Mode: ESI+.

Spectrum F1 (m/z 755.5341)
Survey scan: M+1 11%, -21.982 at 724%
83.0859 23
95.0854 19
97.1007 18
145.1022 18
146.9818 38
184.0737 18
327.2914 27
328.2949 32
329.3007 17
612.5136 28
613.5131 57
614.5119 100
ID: Tentative composition C41H76N2O8P+. This ion alone may not settle the call. (p = 0.85). Eluted at 650 s. CE 30.
Assigned peaks: m/z 614.5119 C39H68NO4+ | m/z 184.0737 C5H15NO4P+ | m/z 97.1007 C7H13+ | m/z 95.0854 C7H11+ | m/z 83.0859 C6H11+

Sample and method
Instrument: Thermo Orbitrap ID-X Tribrid
Study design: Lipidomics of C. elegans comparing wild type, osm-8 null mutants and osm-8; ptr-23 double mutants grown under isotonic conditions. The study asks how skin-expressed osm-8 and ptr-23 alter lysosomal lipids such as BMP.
Method: positive mode lipidomics, C18
Run type: pooled QC
Sample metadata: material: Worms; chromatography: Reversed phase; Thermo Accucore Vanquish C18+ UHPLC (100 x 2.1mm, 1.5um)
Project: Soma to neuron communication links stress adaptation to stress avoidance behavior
